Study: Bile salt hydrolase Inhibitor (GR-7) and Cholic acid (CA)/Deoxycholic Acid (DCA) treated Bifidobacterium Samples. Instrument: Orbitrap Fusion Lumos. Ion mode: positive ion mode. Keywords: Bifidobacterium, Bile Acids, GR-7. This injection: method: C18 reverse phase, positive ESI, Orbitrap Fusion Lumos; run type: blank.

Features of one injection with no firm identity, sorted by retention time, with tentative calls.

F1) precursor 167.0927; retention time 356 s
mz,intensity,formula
54.034,9,C3H4N+
75.919,9,
81.045,100,C4H5N2+
107.060,11,C6H7N2+
107.086,11,
111.092,14,C6H11N2+
121.016,12,
122.071,60,C6H8N3+
139.098,42,C6H11N4+
150.065,9,C7H8N3O+
151.123,15,
152.131,16,
155.937,8,
167.093,52,C7H11N4O+ precursor
What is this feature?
[M+H]+ of C7H10N4O; best candidate, uncertain: 4-amino-5-formamidomethyl-2-methylpyrimidine, Cc1ncc(CNC=O)c(N)n1. (p = 0.62).
Structure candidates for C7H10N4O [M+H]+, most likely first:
- 62% 4-amino-5-formamidomethyl-2-methylpyrimidine, Cc1ncc(CNC=O)c(N)n1
- 38% something else

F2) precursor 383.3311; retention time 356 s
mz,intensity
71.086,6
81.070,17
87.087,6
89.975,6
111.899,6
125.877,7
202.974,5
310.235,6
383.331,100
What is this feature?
Tentative composition C27H43O+. A better scan would help confirm this.

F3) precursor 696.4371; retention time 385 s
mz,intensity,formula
81.049,9,
87.044,15,C4H7O2+
89.060,100,C4H9O2+ (piece *CCOCCO)
98.908,9,
133.086,91,C6H13O3+ (piece *CCOCCOCCO)
137.975,8,
168.956,11,
177.112,33,C8H17O4+ (piece *CCOCCOCCOCCO)
353.984,10,
402.168,9,
635.388,12,
679.410,71,C30H63O16+
696.437,41,C30H66NO16+ precursor
Annotation?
Likely HO-PEG15-OH, OCCOCCOCCOCCOCCOCCOCCOCCOCCOCCOCCOCCOCCOCCOCCO (C30H62O16, [M+NH4]+). (p = 0.84).
Structure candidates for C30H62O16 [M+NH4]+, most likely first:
- 84% HO-PEG15-OH, OCCOCCOCCOCCOCCOCCOCCOCCOCCOCCOCCOCCOCCOCCOCCO
- 16% something else

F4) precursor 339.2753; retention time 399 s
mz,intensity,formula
68.050,4,
95.085,5,C7H11+
123.124,3,
143.056,3,
177.052,3,
198.887,3,
222.186,22,C14H24NO+
239.212,7,C14H27N2O+
276.757,5,
280.239,100,C16H30N3O+
321.244,3,
339.276,47,C18H35N4O2+ precursor
Identity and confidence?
Ion C18H35N4O2+, likely [M+H]+ of C18H34N4O2; structure open. (p = 0.84)

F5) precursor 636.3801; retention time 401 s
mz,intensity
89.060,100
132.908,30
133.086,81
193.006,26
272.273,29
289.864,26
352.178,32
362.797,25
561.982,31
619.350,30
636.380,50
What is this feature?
By mass alone: 133.086 C6H13O3+, 89.060 C4H9O2+. Formula: undetermined. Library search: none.

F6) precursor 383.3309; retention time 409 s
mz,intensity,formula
81.070,10,C6H9+
83.085,5,C6H11+
344.978,6,
383.331,100,C27H43O+ precursor
Annotation?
Ion C27H43O+, likely [M+H]+ of C27H42O; structure open. (p = 0.75).
Structure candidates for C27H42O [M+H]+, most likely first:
- 47% 3,5-cholestadien-7-one, CC(C)CCCC(C)C1CCC2C3C(=O)C=C4C=CCCC4(C)C3CCC12C
- 4% CC(C)CCCC(C)C1CCC2C3C(C=O)=C4C=CCCC4(C)C3CCC12C
- 4% CC(C)=CC(C)C1CC=C2C3=C(CCC21C)C1(C)CCC(O)C(C)(C)C1CC3
- 45% something else

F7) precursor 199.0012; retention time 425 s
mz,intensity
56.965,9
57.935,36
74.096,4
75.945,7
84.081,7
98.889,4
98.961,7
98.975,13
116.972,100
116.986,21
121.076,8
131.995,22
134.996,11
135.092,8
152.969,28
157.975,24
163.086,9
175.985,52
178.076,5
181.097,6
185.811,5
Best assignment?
Reads as inorganic or metal-containing ion. (p = 0.80)

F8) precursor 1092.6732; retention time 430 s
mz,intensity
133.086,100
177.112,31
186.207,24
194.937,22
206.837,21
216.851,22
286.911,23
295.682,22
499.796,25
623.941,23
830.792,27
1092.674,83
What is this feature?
Tentative composition C48H102NO25+. A better scan would help confirm this.

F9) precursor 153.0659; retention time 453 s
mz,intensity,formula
53.039,11,C4H5+
54.075,1,
65.038,1,
67.018,1,
67.042,2,
67.931,1,
70.012,2,
80.049,10,C5H6N+
82.065,3,C5H8N+
84.044,2,C4H6NO+
92.049,41,C6H6N+
95.012,5,C5H3O2+
96.044,5,C5H6NO+
108.044,12,C6H6NO+
110.060,15,C6H8NO+
111.079,2,
112.075,2,
122.024,2,C6H4NO2+
126.055,17,C6H8NO2+
135.055,2,C7H7N2O+
136.039,2,
153.066,100,C7H9N2O2+ precursor
What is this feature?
Likely N1-Methyl-4-pyridone-3-carboxamide, Cn1ccc(=O)c(C(N)=O)c1 (C7H8N2O2, [M+H]+). (p = 0.76).
Structure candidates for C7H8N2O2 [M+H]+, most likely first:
- 76% N1-Methyl-4-pyridone-3-carboxamide, Cn1ccc(=O)c(C(N)=O)c1
- 19% N1-Methyl-2-pyridone-5-carboxamide, Cn1cc(C(N)=O)ccc1=O
- 5% something else

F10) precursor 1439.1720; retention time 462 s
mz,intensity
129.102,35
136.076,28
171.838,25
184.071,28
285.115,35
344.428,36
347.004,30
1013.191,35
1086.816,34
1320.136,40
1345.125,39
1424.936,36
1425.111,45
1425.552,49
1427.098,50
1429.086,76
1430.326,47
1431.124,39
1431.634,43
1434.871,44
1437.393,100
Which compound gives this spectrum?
By mass alone: 136.076 C8H10NO+, 129.102 C6H13N2O+. Formula: undetermined. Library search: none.

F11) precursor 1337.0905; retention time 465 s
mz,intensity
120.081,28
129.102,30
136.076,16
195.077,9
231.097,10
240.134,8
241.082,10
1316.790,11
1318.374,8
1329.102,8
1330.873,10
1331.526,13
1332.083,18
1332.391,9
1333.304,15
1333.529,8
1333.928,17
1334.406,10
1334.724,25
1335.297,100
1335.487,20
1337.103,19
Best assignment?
By mass alone: 136.076 C8H10NO+, 129.102 C6H13N2O+, 120.081 C8H10N+. Formula: undetermined. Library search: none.

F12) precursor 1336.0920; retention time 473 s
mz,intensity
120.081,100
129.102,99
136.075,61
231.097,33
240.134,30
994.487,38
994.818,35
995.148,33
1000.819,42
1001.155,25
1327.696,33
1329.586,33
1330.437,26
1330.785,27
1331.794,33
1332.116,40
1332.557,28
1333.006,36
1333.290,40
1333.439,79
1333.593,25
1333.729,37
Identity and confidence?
By mass alone: 136.075 C8H10NO+, 129.102 C6H13N2O+, 120.081 C8H10N+. Formula: undetermined. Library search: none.

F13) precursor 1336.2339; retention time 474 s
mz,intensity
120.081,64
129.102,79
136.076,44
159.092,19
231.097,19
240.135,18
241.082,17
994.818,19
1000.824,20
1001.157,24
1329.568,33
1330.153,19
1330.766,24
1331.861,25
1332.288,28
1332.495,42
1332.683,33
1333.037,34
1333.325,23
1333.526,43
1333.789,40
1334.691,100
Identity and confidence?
By mass alone: 159.092 C10H11N2+, 136.076 C8H10NO+, 129.102 C6H13N2O+, 120.081 C8H10N+. Formula: undetermined. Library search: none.

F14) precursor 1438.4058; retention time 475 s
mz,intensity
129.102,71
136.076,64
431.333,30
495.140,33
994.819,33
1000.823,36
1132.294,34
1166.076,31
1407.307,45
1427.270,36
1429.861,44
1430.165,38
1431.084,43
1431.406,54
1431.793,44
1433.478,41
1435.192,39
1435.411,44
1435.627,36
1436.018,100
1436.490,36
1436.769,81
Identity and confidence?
By mass alone: 136.076 C8H10NO+, 129.102 C6H13N2O+. Formula: undetermined. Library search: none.

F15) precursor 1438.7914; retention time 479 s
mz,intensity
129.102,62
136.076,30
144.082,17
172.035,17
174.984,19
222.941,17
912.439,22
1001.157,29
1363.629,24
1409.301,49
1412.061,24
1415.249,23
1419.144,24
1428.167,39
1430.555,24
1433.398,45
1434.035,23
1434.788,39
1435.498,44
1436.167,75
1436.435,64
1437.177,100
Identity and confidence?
By mass alone: 136.076 C8H10NO+, 129.102 C6H13N2O+. Formula: undetermined. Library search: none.

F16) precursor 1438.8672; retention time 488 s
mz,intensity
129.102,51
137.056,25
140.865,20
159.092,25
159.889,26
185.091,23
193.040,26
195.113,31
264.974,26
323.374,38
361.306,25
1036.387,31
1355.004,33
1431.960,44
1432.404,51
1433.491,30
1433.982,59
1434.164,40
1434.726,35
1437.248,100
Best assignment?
By mass alone: 159.092 C10H11N2+, 129.102 C6H13N2O+. Formula: undetermined. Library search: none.

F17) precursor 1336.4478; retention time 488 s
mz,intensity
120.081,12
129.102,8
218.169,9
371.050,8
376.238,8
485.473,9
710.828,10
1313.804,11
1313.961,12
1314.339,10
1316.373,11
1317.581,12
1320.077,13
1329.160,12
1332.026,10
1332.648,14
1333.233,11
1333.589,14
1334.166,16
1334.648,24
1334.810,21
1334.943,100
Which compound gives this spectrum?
By mass alone: 129.102 C6H13N2O+, 120.081 C8H10N+. Formula: undetermined. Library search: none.

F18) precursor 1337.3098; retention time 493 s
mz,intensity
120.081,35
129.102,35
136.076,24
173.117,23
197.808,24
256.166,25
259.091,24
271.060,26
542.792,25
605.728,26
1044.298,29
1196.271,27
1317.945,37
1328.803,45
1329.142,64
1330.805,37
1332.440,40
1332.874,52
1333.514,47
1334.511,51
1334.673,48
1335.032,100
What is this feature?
By mass alone: 173.117 C9H17O3+, 136.076 C8H10NO+, 129.102 C6H13N2O+, 120.081 C8H10N+. Formula: undetermined. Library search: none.

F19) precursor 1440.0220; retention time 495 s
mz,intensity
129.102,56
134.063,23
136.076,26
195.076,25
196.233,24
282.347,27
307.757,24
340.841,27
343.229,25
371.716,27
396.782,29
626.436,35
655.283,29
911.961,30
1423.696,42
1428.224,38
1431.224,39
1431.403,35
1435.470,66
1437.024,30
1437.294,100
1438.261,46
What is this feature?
By mass alone: 136.076 C8H10NO+, 129.102 C6H13N2O+. Formula: undetermined. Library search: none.

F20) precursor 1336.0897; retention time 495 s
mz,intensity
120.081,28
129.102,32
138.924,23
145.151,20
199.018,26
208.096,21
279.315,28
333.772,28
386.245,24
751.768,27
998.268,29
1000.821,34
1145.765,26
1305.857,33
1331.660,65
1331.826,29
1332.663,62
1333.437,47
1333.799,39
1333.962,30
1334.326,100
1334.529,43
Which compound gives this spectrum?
By mass alone: 129.102 C6H13N2O+, 120.081 C8H10N+. Formula: undetermined. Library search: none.

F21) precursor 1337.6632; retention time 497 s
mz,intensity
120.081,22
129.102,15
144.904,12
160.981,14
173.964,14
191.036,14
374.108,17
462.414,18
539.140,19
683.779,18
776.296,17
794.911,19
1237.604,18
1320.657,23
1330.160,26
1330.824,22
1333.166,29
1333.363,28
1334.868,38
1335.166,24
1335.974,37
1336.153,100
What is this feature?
By mass alone: 129.102 C6H13N2O+, 120.081 C8H10N+. Formula: undetermined. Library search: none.

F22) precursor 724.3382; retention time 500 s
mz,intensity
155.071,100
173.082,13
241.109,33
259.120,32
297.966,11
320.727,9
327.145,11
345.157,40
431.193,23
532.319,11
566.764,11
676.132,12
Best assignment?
Ion formula C32H54NO17+; adduct and structure open. This ion alone may not settle the call.
